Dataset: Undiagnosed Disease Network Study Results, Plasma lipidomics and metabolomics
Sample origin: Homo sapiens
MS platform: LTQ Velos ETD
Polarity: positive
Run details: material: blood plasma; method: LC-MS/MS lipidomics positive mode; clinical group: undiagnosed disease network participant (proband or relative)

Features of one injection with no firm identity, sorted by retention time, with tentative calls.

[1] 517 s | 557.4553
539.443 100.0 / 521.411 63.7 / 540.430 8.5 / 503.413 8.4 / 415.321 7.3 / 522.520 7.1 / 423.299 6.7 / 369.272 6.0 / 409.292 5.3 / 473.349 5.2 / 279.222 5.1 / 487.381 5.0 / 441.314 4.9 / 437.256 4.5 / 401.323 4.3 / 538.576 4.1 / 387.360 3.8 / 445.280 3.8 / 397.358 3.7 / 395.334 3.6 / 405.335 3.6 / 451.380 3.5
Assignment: Ion formula probably C36H61O4+.

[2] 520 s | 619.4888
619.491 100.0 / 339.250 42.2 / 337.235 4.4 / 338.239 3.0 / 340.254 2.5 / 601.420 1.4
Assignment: Ion formula probably C36H68NaO6+.
Peak formulas, by exact mass: 337.235 = C18H34NaO4+; 339.250 = C18H36NaO4+; 619.491 = C36H68NaO6+ (precursor)

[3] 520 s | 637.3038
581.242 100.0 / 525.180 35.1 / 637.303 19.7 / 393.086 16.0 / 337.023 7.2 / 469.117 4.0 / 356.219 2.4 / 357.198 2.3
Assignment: Losses from the precursor: C4H8 to 581.242. Tentative formulas, best first: C28H46N4NaO11+, score 0.08. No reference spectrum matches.

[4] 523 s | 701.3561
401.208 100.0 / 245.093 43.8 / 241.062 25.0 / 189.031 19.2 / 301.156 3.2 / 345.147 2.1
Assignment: Ion formula probably C35H59O10P2+.
Peak formulas, by exact mass: 189.031 = C7H10O4P+; 241.062 = C11H14O4P+; 245.093 = C11H18O4P+; 401.208 = C20H34O6P+

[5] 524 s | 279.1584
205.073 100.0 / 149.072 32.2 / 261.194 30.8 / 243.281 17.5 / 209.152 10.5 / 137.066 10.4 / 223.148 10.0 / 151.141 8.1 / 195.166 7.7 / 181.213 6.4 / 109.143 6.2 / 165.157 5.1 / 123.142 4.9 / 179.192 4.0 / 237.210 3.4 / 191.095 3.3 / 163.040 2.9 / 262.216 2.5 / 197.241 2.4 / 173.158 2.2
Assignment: Ion formula C16H23O4+; adduct and structure open. A better scan would help confirm this. Some main peaks are unassigned, so the spectrum may be mixed.

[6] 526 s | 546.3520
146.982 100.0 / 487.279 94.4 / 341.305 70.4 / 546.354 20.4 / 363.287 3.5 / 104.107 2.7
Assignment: Probably LPC 18:0, C26H54NO7P, as [M+Na]+.
Peak formulas, by exact mass: 146.982 = C2H5NaO4P+; 341.305 = C21H41O3+; 487.279 = C23H45NaO7P+ loss of C3H9N; 546.354 = C26H54NNaO7P+ (precursor)

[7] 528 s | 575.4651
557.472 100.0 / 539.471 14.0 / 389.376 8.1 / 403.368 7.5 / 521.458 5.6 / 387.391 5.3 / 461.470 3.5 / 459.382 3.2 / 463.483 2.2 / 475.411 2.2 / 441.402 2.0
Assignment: Ion formula C36H63O5+; adduct and structure open. A better scan would help confirm this. Some main peaks are unassigned, so the spectrum may be mixed.

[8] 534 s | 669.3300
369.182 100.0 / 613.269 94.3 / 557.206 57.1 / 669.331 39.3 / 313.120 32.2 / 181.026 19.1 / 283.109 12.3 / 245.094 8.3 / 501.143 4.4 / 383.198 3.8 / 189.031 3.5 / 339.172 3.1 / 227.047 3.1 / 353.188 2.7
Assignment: Losses from the precursor: C4H8 to 613.269. Tentative formulas, best first: C41H46N2NaO5+, score 0.11. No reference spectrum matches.

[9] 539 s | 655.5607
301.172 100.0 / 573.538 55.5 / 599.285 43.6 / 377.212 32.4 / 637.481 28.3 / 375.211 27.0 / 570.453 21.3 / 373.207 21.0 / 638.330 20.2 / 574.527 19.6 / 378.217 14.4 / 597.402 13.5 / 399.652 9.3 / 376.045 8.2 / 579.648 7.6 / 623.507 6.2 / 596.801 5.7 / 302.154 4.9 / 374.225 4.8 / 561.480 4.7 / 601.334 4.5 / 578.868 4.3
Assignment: Ion formula probably C38H75N2O6+. A better scan would help confirm this.

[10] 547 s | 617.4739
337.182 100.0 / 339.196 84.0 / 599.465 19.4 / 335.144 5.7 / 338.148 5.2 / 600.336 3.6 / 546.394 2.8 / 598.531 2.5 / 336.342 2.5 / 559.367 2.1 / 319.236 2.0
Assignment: Losses from the precursor: H2O to 599.465. Tentative formulas, best first: C33H65N2O8+, score 0.15. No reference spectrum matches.

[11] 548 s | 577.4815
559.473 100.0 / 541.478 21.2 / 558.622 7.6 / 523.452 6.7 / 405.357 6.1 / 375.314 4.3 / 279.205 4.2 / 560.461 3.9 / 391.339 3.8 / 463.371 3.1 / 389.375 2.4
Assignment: Ion formula C36H65O5+; adduct and structure open. A better scan would help confirm this.
Peak formulas, by exact mass: 405.357 = C23H49O5+; 523.452 = C36H59O2+ loss of 3 H2O; 559.473 = C36H63O4+ loss of H2O

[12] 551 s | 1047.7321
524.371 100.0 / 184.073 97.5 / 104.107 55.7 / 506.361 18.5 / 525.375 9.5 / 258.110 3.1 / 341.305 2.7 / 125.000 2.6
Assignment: Ion formula C52H109N2O14P2+; adduct and structure open. Class: Glycerophospholipids.
Peak formulas, by exact mass: 104.107 = C5H14NO+; 184.073 = C5H15NO4P+

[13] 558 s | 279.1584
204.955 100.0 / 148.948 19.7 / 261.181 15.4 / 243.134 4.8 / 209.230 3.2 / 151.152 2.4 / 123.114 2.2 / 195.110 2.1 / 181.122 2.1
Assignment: Ion formula C16H23O4+; adduct and structure open. A better scan would help confirm this. Some main peaks are unassigned, so the spectrum may be mixed.

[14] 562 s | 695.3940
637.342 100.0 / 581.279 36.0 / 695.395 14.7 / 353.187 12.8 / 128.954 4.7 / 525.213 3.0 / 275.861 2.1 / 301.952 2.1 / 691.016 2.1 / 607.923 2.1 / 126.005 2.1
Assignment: Tentative formulas, best first: C32H59N2O14+, score 0.11. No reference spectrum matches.

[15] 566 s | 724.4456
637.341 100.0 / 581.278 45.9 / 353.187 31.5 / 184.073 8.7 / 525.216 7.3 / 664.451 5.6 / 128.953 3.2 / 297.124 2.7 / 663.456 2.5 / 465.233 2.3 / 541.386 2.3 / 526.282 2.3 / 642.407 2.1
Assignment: No formula scored well. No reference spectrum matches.

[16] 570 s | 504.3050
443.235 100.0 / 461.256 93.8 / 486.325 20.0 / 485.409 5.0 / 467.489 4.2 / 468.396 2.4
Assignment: Ion formula C23H48NNaO7P+; adduct and structure open. A better scan would help confirm this. Some main peaks are unassigned, so the spectrum may be mixed.

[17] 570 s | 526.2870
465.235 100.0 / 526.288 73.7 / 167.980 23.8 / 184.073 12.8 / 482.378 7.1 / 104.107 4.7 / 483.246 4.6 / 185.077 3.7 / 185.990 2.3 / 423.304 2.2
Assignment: Tentative formulas, best first: C27H41N3NaO6+, score 0.11. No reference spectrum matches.

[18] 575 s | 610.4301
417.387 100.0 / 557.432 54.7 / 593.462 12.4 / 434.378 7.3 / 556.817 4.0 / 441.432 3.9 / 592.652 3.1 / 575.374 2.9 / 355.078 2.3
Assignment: Ion formula probably C34H60NO8+. A better scan would help confirm this. Some main peaks are unassigned, so the spectrum may be mixed.

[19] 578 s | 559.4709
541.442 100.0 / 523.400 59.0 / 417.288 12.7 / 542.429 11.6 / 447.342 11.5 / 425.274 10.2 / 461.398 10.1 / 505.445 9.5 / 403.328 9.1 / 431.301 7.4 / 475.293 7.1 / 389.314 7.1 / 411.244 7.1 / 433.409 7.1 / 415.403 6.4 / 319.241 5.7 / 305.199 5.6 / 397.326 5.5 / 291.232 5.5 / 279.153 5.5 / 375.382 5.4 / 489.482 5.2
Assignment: Ion formula C36H63O4+; adduct and structure open. A better scan would help confirm this. Some main peaks are unassigned, so the spectrum may be mixed.

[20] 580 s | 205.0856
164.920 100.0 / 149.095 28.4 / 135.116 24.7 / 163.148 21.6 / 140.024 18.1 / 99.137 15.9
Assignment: Ion formula probably C12H13O3+. A better scan would help confirm this.

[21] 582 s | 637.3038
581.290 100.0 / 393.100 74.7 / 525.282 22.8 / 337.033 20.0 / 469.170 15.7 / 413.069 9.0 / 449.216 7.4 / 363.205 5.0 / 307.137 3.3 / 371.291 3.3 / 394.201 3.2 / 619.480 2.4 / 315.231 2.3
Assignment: Ion formula probably C33H51O8P2+. A better scan would help confirm this.

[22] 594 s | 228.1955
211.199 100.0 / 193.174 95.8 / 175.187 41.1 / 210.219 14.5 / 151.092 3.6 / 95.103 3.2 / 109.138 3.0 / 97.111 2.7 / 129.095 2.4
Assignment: Ion formula C13H26NO2+; adduct and structure open. A better scan would help confirm this. Some main peaks are unassigned, so the spectrum may be mixed.
